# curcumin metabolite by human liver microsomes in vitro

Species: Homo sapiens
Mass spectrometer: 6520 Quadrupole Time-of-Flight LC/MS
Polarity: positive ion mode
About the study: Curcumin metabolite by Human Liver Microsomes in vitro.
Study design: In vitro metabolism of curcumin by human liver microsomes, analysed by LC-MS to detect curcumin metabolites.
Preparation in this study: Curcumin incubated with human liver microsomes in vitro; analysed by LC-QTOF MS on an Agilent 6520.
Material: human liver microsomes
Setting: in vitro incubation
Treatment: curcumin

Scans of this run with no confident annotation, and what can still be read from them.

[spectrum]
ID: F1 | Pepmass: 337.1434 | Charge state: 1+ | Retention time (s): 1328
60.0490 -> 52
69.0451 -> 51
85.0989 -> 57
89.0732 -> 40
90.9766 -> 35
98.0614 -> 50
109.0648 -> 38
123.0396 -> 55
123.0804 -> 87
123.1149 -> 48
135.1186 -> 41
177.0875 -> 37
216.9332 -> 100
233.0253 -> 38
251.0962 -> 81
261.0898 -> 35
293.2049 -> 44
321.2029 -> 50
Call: Low-mass fragments fit 109.0648 C7H9O+, 69.0451 C3H5N2+. Formula: undetermined. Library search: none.

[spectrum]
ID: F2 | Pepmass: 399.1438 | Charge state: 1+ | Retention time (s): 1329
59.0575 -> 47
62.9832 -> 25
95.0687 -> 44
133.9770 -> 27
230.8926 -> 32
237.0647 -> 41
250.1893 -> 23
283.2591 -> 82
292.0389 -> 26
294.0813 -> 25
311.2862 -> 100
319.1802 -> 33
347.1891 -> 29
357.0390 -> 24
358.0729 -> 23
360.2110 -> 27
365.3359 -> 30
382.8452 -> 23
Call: Formula: undetermined. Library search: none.

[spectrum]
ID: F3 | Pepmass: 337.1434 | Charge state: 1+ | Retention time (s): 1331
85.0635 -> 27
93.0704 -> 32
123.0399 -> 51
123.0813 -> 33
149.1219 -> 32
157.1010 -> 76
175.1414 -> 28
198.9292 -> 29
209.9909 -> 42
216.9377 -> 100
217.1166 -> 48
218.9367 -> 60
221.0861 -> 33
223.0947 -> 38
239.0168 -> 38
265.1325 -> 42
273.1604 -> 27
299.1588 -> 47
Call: Low-mass fragments fit 157.1010 C12H13+, 93.0704 C7H9+. Formula: undetermined. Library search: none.

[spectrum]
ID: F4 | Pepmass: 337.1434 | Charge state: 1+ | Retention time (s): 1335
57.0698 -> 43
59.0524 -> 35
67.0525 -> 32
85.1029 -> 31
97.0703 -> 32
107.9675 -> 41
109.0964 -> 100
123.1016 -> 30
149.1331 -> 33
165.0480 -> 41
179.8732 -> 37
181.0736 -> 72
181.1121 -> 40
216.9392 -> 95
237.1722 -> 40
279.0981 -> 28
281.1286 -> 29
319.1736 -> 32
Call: Low-mass fragments fit 149.1331 C11H17+, 57.0698 C4H9+. Formula: undetermined. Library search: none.

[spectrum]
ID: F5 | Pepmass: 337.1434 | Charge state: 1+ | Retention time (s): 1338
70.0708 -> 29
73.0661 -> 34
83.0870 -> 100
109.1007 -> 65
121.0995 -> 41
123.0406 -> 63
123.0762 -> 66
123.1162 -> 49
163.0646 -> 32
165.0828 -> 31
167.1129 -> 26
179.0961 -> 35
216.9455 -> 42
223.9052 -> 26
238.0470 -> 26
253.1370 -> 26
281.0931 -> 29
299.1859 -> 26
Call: Low-mass fragments fit 123.1162 C9H15+, 109.1007 C8H13+. Formula: undetermined. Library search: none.

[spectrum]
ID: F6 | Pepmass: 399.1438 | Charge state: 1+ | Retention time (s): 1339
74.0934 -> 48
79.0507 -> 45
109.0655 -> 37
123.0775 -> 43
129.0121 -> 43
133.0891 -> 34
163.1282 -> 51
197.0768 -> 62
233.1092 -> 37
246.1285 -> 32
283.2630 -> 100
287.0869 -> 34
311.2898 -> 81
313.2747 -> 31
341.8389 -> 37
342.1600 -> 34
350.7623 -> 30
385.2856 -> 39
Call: Low-mass fragments fit 109.0655 C7H9O+. Formula: undetermined. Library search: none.

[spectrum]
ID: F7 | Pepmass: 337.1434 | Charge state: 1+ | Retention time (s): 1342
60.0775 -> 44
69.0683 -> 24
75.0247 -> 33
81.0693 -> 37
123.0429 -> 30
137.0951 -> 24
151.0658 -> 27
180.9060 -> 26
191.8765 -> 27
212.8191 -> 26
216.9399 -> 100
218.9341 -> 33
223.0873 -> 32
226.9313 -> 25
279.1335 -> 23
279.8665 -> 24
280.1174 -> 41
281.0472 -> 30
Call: Low-mass fragments fit 81.0693 C6H9+. Formula: undetermined. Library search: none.

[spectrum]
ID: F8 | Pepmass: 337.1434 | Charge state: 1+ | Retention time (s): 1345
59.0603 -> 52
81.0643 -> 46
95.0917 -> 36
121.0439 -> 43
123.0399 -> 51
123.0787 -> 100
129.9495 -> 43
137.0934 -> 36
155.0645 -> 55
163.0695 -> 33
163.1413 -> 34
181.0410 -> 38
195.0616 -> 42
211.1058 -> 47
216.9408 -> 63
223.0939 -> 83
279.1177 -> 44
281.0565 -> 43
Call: Low-mass fragments fit 59.0603 C2H7N2+. Formula: undetermined. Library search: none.

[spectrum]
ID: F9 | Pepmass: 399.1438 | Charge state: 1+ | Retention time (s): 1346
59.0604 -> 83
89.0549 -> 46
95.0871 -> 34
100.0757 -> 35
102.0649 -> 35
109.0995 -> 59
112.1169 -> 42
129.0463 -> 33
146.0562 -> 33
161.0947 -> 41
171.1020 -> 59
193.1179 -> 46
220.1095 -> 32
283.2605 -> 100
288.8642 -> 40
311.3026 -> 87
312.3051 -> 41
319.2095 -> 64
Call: Low-mass fragments fit 171.1020 C9H15O3+, 102.0649 C3H8N3O+, 59.0604 C2H7N2+. Formula: undetermined. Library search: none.

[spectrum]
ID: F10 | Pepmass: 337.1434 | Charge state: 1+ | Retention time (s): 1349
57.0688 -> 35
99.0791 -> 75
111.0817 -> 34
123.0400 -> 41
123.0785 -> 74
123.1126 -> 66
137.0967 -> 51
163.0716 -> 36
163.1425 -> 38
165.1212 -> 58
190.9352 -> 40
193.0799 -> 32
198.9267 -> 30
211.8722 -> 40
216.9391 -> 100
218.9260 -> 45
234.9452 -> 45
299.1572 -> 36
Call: Low-mass fragments fit 137.0967 C9H13O+, 57.0688 C4H9+. Formula: undetermined. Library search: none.

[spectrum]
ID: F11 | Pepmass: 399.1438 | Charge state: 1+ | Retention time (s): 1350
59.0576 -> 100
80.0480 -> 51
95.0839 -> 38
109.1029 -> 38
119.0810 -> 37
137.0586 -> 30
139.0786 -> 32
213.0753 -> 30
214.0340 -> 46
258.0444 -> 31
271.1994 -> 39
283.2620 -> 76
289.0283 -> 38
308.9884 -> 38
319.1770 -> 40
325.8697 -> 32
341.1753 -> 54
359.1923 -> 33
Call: Neutral losses: HPO3 to 319.1770. Low-mass fragments fit 119.0810 C4H11N2O2+. Formula: undetermined. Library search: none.

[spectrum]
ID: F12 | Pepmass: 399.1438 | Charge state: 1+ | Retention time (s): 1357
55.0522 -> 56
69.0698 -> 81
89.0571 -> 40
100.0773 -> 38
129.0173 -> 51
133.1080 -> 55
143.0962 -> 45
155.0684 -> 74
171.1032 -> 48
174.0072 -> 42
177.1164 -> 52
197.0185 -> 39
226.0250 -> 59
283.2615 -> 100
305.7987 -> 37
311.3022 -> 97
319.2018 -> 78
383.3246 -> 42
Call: Low-mass fragments fit 69.0698 C5H9+. Formula: undetermined. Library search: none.

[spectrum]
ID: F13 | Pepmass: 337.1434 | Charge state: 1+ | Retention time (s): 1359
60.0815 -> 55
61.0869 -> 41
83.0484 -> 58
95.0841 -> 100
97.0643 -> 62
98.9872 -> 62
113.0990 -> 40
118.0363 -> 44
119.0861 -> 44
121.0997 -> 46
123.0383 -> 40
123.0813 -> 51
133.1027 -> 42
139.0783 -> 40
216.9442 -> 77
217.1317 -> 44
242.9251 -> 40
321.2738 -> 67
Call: Low-mass fragments fit 119.0861 C9H11+, 60.0815 C3H10N+. Formula: undetermined. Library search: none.

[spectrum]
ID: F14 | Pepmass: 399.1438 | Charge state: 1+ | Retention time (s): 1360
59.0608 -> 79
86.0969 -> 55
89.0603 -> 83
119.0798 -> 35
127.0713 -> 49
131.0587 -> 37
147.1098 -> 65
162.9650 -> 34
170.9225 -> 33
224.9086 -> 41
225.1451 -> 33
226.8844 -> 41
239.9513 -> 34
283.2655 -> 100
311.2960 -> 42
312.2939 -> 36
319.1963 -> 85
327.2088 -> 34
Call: Low-mass fragments fit 89.0603 C4H9O2+, 86.0969 C5H12N+, 59.0608 C2H7N2+. Often a marker: 89.0603 (polyethylene glycol unit), 86.0969 (leucine or isoleucine immonium); isomers are possible. Formula: undetermined. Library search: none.

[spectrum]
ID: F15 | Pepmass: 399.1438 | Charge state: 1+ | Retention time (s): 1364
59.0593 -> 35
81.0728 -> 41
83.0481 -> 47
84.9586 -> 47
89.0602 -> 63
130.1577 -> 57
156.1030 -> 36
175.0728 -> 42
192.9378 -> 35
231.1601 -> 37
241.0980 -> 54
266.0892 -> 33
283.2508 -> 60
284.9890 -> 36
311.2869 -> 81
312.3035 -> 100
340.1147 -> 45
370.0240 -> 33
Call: Low-mass fragments fit 130.1577 C8H20N+, 89.0602 C4H9O2+, 59.0593 C2H7N2+. Often a marker: 89.0602 (polyethylene glycol unit); isomers are possible. Formula: undetermined. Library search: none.

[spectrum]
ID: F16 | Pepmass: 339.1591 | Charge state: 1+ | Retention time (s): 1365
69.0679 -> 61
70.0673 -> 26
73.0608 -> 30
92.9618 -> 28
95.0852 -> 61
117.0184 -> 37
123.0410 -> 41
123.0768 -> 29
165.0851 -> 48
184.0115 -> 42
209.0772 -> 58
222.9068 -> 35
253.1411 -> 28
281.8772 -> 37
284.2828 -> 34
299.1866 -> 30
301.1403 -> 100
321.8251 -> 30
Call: Assigned ions: 117.0184 C4H5O4+, 95.0852 C7H11+. Tentative composition C21H23O4+. Much of the strong signal is not assigned to this ion.

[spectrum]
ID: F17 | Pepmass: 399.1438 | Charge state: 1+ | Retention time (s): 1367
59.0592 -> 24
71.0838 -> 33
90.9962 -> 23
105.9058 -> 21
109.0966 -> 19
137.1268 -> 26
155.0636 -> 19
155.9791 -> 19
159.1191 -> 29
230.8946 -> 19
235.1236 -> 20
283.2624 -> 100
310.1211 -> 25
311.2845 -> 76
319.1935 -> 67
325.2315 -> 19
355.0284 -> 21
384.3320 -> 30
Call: Low-mass fragments fit 59.0592 C2H7N2+. Formula: undetermined. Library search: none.

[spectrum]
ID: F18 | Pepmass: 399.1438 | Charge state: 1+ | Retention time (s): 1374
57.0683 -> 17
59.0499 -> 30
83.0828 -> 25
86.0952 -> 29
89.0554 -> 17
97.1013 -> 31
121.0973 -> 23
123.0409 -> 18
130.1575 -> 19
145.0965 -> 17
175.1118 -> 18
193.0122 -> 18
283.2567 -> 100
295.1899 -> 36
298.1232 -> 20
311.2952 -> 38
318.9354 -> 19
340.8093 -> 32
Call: Low-mass fragments fit 97.1013 C7H13+, 86.0952 C5H12N+, 59.0499 C3H7O+. Often a marker: 86.0952 (leucine or isoleucine immonium); isomers are possible. Formula: undetermined. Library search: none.

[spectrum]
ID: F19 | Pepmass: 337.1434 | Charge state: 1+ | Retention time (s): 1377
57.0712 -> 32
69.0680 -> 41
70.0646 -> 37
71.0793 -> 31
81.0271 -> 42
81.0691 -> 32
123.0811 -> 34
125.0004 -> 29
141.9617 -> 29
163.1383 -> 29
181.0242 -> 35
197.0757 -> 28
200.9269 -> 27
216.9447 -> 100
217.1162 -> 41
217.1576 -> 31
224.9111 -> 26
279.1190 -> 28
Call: Low-mass fragments fit 81.0691 C6H9+, 70.0646 C4H8N+. Often a marker: 70.0646 (proline immonium); isomers are possible. Formula: undetermined. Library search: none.

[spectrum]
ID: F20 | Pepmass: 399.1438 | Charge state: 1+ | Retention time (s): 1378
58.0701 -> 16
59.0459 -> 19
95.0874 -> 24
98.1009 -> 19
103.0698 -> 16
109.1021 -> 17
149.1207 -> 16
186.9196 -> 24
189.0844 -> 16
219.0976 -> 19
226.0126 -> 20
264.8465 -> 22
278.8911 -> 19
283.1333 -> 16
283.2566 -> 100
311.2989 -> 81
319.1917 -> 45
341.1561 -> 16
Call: Formula: undetermined. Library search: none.

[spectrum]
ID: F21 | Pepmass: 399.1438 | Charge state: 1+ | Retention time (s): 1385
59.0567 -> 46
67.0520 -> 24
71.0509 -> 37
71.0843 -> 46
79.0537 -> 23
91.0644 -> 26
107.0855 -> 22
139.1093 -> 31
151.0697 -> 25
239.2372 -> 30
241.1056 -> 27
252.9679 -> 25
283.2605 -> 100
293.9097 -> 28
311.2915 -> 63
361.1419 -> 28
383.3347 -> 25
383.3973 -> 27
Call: Low-mass fragments fit 107.0855 C8H11+, 79.0537 C6H7+. Formula: undetermined. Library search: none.

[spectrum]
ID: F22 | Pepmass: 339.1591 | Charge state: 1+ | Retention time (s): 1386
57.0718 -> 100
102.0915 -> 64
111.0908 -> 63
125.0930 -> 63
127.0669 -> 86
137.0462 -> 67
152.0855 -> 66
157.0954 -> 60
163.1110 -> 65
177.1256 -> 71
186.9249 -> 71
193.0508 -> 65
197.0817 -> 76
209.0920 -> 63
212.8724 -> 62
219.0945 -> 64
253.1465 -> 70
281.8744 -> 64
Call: Tentative composition C21H23O4+. This scan alone may not settle the call. Much of the strong signal is not assigned to this ion.

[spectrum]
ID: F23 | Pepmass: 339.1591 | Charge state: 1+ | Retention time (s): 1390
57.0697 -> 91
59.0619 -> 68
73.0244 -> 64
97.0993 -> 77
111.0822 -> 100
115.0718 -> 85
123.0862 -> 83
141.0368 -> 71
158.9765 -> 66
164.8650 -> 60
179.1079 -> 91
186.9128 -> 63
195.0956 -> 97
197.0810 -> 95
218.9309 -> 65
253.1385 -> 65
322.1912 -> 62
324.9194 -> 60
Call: Tentative composition C21H23O4+. This scan alone may not settle the call. Much of the strong signal is not assigned to this ion.

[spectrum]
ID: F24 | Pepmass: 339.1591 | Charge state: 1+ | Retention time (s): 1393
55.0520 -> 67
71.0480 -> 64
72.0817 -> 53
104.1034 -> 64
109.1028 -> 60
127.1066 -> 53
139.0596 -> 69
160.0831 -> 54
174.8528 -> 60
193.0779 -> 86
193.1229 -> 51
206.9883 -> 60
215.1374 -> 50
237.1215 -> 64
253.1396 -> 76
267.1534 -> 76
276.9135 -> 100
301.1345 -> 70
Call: Tentative composition C21H23O4+. This scan alone may not settle the call. Much of the strong signal is not assigned to this ion.

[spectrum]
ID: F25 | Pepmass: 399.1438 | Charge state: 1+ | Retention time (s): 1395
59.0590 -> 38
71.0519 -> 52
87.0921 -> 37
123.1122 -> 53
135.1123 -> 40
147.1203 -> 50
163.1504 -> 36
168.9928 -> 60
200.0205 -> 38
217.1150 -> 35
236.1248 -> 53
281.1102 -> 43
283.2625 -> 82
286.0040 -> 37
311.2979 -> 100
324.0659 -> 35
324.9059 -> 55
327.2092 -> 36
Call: Low-mass fragments fit 135.1123 C5H15N2O2+, 87.0921 C4H11N2+. Formula: undetermined. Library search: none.
